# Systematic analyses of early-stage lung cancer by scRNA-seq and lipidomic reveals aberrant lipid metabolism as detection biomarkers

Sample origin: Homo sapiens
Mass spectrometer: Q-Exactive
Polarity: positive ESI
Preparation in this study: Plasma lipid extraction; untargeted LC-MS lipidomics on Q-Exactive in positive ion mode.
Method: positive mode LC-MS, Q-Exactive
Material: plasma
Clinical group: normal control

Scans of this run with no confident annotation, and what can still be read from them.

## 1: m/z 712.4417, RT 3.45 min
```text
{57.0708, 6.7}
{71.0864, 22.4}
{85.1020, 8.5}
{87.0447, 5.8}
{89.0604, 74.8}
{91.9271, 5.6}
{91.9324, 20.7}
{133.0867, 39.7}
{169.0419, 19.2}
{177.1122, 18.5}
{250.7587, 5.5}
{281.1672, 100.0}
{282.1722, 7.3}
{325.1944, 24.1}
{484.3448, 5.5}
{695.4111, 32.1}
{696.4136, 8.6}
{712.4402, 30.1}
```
By mass alone: 89.0604 C4H9O2+, 87.0447 C4H7O2+, 85.1020 C6H13+, 71.0864 C5H11+, 57.0708 C4H9+. Commonly read as 89.0604 (polyethylene glycol unit), though other structures fit.

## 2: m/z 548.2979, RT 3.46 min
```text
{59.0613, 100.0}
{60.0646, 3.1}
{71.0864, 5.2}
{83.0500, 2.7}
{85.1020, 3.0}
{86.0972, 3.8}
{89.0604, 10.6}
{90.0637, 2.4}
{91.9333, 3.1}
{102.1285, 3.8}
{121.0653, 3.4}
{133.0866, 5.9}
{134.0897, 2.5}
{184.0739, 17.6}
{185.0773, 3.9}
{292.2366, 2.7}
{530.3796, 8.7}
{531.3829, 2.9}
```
By mass alone: 89.0604 C4H9O2+, 71.0864 C5H11+, 59.0613 C2H7N2+.

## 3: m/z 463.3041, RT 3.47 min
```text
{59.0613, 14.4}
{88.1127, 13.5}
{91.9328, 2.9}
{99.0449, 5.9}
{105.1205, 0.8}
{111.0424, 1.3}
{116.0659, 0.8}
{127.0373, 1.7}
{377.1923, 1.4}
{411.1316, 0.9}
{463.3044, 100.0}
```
The ion is C25H44NaO6+. Another ion of the same compound would help confirm this.

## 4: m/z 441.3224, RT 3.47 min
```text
{57.0708, 34.7} (C4H9+)
{59.0613, 100.0}
{71.0863, 70.0} (C5H11+)
{85.1019, 49.2} (C6H13+)
{87.0444, 7.6} (C4H7O2+)
{89.0606, 52.0}
{91.9288, 6.4}
{91.9338, 6.9}
{93.0708, 7.4} (C7H9+)
{101.0605, 23.1} (C5H9O2+)
{111.0447, 36.3} (C6H7O2+)
{121.0652, 39.2} (C8H9O+)
{129.0553, 42.4} (C6H9O3+)
{133.0868, 27.1}
{147.0655, 27.9} (C6H11O4+)
{165.0914, 26.3} (C10H13O2+)
{247.2048, 7.4}
{315.1807, 50.2} (C16H27O6+)
```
The ion is C25H45O6+. Class: Benzene and substituted derivatives. (p = 0.99)

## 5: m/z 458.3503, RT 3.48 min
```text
{57.0708, 14.2} (C4H9+)
{71.0864, 52.8} (C5H11+)
{85.1020, 30.0} (C6H13+)
{89.0605, 96.3}
{93.0705, 11.4} (C7H9+)
{121.0653, 82.2} (C8H9O+)
{133.0863, 48.5}
{147.0808, 9.7} (C10H11O+)
{165.0914, 40.6} (C10H13O2+)
{177.1124, 8.5}
{209.1177, 13.1} (C12H17O3+)
{247.2061, 16.3} (C17H27O+)
{291.2327, 15.5}
{315.1808, 100.0} (C16H27O6+)
{316.1844, 14.9}
{441.3221, 82.4} (C25H45O6+ loss of NH3)
{442.3252, 18.6}
{458.3491, 6.8} (precursor)
```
[M+NH4]+ of C25H44O6; a weak lead is CCCCCCCCCc1ccc(OCCOCCOCCOCCOCCO)cc1 or something close to it. Class: Benzene and substituted derivatives. (p = 0.51).
Possible structures for C25H44O6 [M+NH4]+ (probability): 0.28 CCCCCCC(C)(C)c1ccc(OCCOCCOCCOCCOCCO)cc1; 0.14 CCCCCCCCCc1ccc(OCCOCCOCCOCCOCCO)cc1; 0.58 not listed

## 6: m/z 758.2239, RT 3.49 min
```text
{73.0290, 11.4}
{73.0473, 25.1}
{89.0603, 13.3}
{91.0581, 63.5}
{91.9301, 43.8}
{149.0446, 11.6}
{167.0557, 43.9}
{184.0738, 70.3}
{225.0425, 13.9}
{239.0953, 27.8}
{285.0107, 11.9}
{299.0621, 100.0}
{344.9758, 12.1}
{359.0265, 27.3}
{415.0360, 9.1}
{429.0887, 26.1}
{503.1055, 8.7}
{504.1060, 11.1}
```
Likely siloxane background ion. (p = 0.95)

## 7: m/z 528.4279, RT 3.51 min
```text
{57.0708, 16.4} (C4H9+)
{59.0612, 4.0}
{67.0551, 3.5}
{71.0863, 18.3} (C5H11+)
{79.0550, 3.5}
{81.0706, 3.6}
{85.1019, 13.2} (C6H13+)
{88.1128, 100.0}
{91.0549, 4.1} (C7H7+)
{91.9299, 4.2}
{101.0605, 8.5} (C5H9O2+)
{111.0448, 9.0} (C6H7O2+)
{129.0549, 7.6} (C6H9O3+)
{147.0651, 6.2} (C6H11O4+)
{311.2582, 7.2} (C19H35O3+)
{387.2898, 17.9}
{388.2924, 3.7}
{511.4724, 4.3}
```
Tentative composition C30H58NO6+. This spectrum alone may not be enough to confirm it. (p = 0.51)

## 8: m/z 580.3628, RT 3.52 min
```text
{57.0708, 9.0} (C4H9+)
{59.0613, 12.5}
{71.0864, 36.2} (C5H11+)
{85.1018, 7.7} (C6H13+)
{89.0605, 86.8}
{91.9297, 10.7}
{116.8544, 6.6}
{133.0865, 47.1}
{141.0108, 10.9} (C7H6ClO+)
{155.0268, 8.0} (C8H8ClO+)
{281.1673, 100.0} (C17H26ClO+)
{325.1928, 24.8}
{369.2196, 8.6}
{559.9667, 6.9}
{563.3369, 66.7} (C29H52ClO8+ loss of NH3)
{564.3337, 10.3} (C28H51ClNO8+ loss of CH4)
{578.2438, 6.6}
{580.3608, 12.8} (precursor)
```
Tentative composition C29H55ClNO8+. (p = 0.64).
Possible structures for C29H51ClO8 [M+NH4]+ (probability): 0.18 CCCCCCCCCc1ccc(OCCOCCOCCOCCOCCOCCOCCO)c(Cl)c1 (in silico); 0.82 not listed

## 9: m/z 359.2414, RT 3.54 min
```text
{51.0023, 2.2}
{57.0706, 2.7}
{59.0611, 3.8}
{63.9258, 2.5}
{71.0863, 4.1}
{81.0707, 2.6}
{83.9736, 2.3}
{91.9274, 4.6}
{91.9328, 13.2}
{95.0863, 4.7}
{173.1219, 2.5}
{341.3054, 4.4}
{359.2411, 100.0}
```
The ion is C17H36NaO6+. Another ion of the same compound would help confirm this.

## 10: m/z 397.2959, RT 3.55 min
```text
{57.0708, 10.5} (C4H9+)
{59.0613, 100.0}
{60.0647, 14.1}
{71.0864, 37.9} (C5H11+)
{85.1020, 26.5} (C6H13+)
{89.0604, 42.0}
{91.9331, 9.9}
{93.0707, 11.1} (C7H9+)
{119.0857, 3.5}
{121.0653, 59.4} (C8H9O+)
{122.0685, 3.0}
{133.0866, 16.9}
{165.0912, 29.6} (C10H13O2+)
{209.1176, 3.9}
{247.2057, 3.8}
{271.1544, 63.2} (C14H23O5+)
{272.1591, 3.0}
{397.2962, 4.4} (precursor)
```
The ion is C23H41O5+. (p = 1.00)

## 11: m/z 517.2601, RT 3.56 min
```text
{57.0708, 2.9}
{91.0552, 3.0}
{91.9285, 4.2}
{91.9343, 2.7}
{105.0705, 21.7} (C8H9+)
{119.0499, 6.0} (C8H7O+)
{119.0860, 100.0} (C9H11+)
{120.0894, 5.8}
{133.0652, 10.4} (C9H9O+)
```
Tentative composition C32H37O6+. Another ion of the same compound would help confirm this. (p = 0.62)

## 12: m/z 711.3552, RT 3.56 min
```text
{59.0613, 100.0} (C2H7N2+)
{89.0602, 4.1}
{91.9335, 14.9}
{218.7853, 4.1}
{254.3083, 3.8}
{398.0502, 3.3}
{496.5073, 3.9}
{670.3023, 4.5}
{711.3541, 23.8} (precursor)
```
Tentative composition C35H57N2O9P2+. Another ion of the same compound would help confirm this. (p = 0.57)

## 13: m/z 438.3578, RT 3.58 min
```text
{60.0817, 2.3}
{71.0500, 3.0}
{91.9282, 3.6}
{91.9339, 2.5}
{99.0447, 100.0} (C5H7O2+)
{102.1284, 47.1} (C6H16N+)
{438.3592, 34.0} (precursor)
```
[M]+ of C26H48NO4; a weak lead is CCCCCC=CCC=CCCCCCCCC(=O)OC(CC[N+](C)(C)C)CC(=O)O or something close to it. (p = 0.54).
Possible structures for C26H48NO4 [M]+ (probability): 0.54 CCCCCC=CCC=CCCCCCCCC(=O)OC(CC[N+](C)(C)C)CC(=O)O; 0.46 not listed

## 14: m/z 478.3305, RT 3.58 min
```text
{57.0708, 5.2} (C4H9+)
{59.0613, 11.9}
{71.0738, 11.2}
{71.0863, 2.8}
{85.1015, 2.9}
{86.0973, 84.0} (C5H12N+)
{88.1128, 61.4} (C5H14N+)
{91.9285, 9.0}
{91.9344, 7.5}
{95.0865, 2.7}
{102.1285, 18.0} (C6H16N+)
{125.0003, 22.0} (C2H6O4P+)
{163.0153, 19.4} (C5H8O4P+)
{184.0738, 12.2} (C5H15NO4P+)
{333.8078, 2.5}
{399.7357, 2.6}
{419.2587, 9.5} (C21H40O6P+ loss of C3H9N)
{478.3304, 100.0} (precursor)
```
Likely the lipid LPC 16:0 (C24H50NO7P, [M+H-H2O]+). (p = 0.90)

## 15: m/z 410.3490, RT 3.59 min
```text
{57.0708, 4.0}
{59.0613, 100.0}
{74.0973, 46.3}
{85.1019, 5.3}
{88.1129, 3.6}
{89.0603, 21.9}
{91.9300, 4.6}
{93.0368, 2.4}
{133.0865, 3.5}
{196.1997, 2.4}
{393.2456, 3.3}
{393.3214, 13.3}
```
The ion is C21H48NO6+. Much of the strong signal is not assigned to this ion.

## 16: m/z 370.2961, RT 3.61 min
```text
{57.0707, 11.4} (C4H9+)
{59.0613, 100.0}
{71.0864, 39.7} (C5H11+)
{85.1020, 16.7} (C6H13+)
{88.1125, 3.1}
{89.0604, 27.3}
{91.0551, 3.4}
{93.0704, 9.9} (C7H9+)
{95.0498, 3.2}
{121.0653, 56.7} (C8H9O+)
{122.0688, 2.4}
{133.0863, 9.4}
{147.0801, 3.3}
{165.0911, 30.7} (C10H13O2+)
{227.1058, 3.4}
{227.1282, 87.7} (C12H19O4+)
{228.1320, 8.8}
{302.9375, 2.3}
```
C21H40NO4+; most likely C21H36O4 as [M+NH4]+. No structure assigned. (p = 0.98).
Possible structures for C21H36O4 [M+NH4]+ (probability): 0.23 CCCCCCC(C)(C)c1ccc(OCCOCCOCCO)cc1; 0.04 CCCCCC(C)(CC)c1ccc(OCCOCCOCCO)cc1; 0.73 not listed

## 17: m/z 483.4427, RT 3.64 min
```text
{57.0708, 21.6} (C4H9+)
{59.0611, 7.7}
{71.0864, 23.5} (C5H11+)
{85.1019, 15.4} (C6H13+)
{88.1128, 100.0}
{91.9281, 8.1}
{101.0607, 14.4} (C5H9O2+)
{104.1079, 4.2}
{111.0446, 13.3} (C6H7O2+)
{129.0556, 14.3} (C6H9O3+)
{147.0655, 14.4} (C6H11O4+)
{180.0898, 2.0}
{184.0742, 4.2}
{297.2440, 6.6} (C18H33O3+)
```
C30H59O4+; most likely C30H58O4 as [M+H]+. No structure assigned. Class: Fatty Acyls. A better scan would help confirm this. (p = 0.90).
Possible structures for C30H58O4 [M+H]+ (probability): 0.21 bis(10-methylundecyl) hexanedioate, CC(C)CCCCCCCCCOC(=O)CCCCC(=O)OCCCCCCCCCC(C)C; 0.08 didodecyl hexanedioate, CCCCCCCCCCCCOC(=O)CCCCC(=O)OCCCCCCCCCCCC; 0.04 bis(2-ethyldecyl) hexanedioate, CCCCCCCCC(CC)COC(=O)CCCCC(=O)OCC(CC)CCCCCCCC; 0.04 bis(2-butyloctyl) hexanedioate, CCCCCCC(CCCC)COC(=O)CCCCC(=O)OCC(CCCC)CCCCCC; 0.63 not listed

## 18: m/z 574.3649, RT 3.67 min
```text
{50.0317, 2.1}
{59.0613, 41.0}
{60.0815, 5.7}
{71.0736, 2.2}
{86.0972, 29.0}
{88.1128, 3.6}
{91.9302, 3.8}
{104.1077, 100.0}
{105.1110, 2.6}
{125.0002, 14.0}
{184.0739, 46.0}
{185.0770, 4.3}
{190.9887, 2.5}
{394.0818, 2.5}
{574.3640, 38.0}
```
By mass alone: 104.1077 C5H14NO+, 86.0972 C5H12N+, 60.0815 C3H10N+, 59.0613 C2H7N2+. Commonly read as 104.1077 (choline), though other structures fit.

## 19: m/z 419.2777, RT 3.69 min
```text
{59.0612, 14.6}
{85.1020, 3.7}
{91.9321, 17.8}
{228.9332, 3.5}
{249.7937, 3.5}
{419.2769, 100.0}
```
The ion is C23H40NaO5+. Another ion of the same compound would help confirm this.

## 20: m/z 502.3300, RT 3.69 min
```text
{57.0708, 4.3} (C4H9+)
{59.0613, 28.0}
{71.0739, 8.3}
{71.0864, 7.3} (C5H11+)
{81.0706, 6.3} (C6H9+)
{85.1017, 8.4} (C6H13+)
{86.0972, 69.4} (C5H12N+)
{88.1127, 9.5} (C5H14N+)
{89.0604, 27.1}
{91.9325, 21.9}
{95.0864, 6.4} (C7H11+)
{102.1287, 4.4} (C6H16N+)
{125.0003, 23.8} (C2H6O4P+)
{163.0171, 8.7} (C5H8O4P+)
{311.2291, 5.1}
{443.2542, 5.9}
{477.9588, 5.3}
{502.3318, 100.0} (precursor)
```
A weak lead: LPC 18:2, C26H50NO7P, [M+H-H2O]+. (p = 0.60)

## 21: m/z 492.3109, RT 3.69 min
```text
{59.0613, 100.0}
{71.0864, 8.0} (C5H11+)
{88.1128, 35.1}
{89.0605, 54.6}
{91.9288, 27.2}
{97.9050, 5.6}
{102.1285, 50.3}
{133.0863, 28.0}
{149.0968, 6.4} (C10H13O+)
{155.0264, 10.8} (C8H8ClO+)
{207.8058, 5.9}
{281.1674, 71.8}
{321.0300, 6.0}
{325.1929, 7.2}
{385.3566, 6.2}
{475.2825, 75.5} (C25H44ClO6+ loss of NH3)
{476.2875, 11.7}
{492.3122, 7.6} (precursor)
```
Tentative composition C25H47ClNO6+. (p = 0.69)

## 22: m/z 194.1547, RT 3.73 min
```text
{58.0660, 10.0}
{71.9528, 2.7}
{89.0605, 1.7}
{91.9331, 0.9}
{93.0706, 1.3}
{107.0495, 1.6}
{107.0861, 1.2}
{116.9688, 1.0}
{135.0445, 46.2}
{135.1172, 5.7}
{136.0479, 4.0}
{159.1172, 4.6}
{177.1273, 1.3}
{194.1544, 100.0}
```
C12H20NO+; most likely C12H19NO as [M+H]+. No structure assigned.

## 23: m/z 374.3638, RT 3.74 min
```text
{57.0708, 2.2} (C4H9+)
{62.8967, 2.3}
{70.0659, 6.4} (C4H8N+)
{88.0764, 15.4} (C4H10NO+)
{102.0921, 3.8} (C5H12NO+)
{151.8960, 2.3}
{167.1489, 2.7}
{312.3269, 43.6} (C20H42NO+ loss of C2H6O2)
{313.3297, 4.1}
{331.7138, 2.6}
{346.2324, 2.7}
{374.3640, 100.0} (precursor)
```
[M+H]+ of C22H47NO3; a weak lead is 2-[hexadecyl-[2-(2-hydroxyethoxy)ethyl]amino]ethanol, CCCCCCCCCCCCCCCCN(CCO)CCOCCO or something close to it. (p = 0.60).
Possible structures for C22H47NO3 [M+H]+ (probability): 0.60 2-[hexadecyl-[2-(2-hydroxyethoxy)ethyl]amino]ethanol, CCCCCCCCCCCCCCCCN(CCO)CCOCCO; 0.40 not listed

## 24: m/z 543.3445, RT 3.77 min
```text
{57.0707, 3.0}
{59.0613, 100.0} (C2H7N2+)
{71.0864, 8.3} (C5H11+)
{85.1020, 4.1} (C6H13+)
{86.0972, 3.7}
{88.1129, 3.3}
{91.9280, 3.0}
{91.9330, 5.4}
{102.1283, 2.4}
{104.1078, 7.3} (C5H14NO+)
{184.0739, 15.7} (C9H12O4+•)
{220.9124, 2.2}
{229.7514, 2.6}
{261.7525, 2.1}
{305.8987, 2.1}
```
Tentative composition C31H47N2O6+. Another ion of the same compound would help confirm this. (p = 0.82)

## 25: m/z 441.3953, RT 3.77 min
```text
{52.9353, 3.7}
{57.0340, 4.0} (C3H5O+)
{57.0708, 32.3} (C4H9+)
{59.0613, 100.0}
{71.0863, 37.8} (C5H11+)
{73.0827, 4.4}
{80.9487, 4.6}
{83.0499, 4.8} (C5H7O+)
{85.1019, 17.0} (C6H13+)
{88.1129, 20.5}
{91.9309, 8.6}
{101.0604, 38.3} (C5H9O2+)
{111.0446, 32.5} (C6H7O2+)
{129.0552, 40.7} (C6H9O3+)
{147.0656, 19.6} (C6H11O4+)
{195.2430, 6.5}
{400.4467, 5.9}
```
C27H53O4+; most likely C27H52O4 as [M+H]+. No structure assigned. Class: Fatty Acyls. (p = 0.90).
Possible structures for C27H52O4 [M+H]+ (probability): 0.14 CCCCCCCCCCCCCOC(=O)CCCCC(=O)OCCCCCCCC (in silico); 0.86 not listed
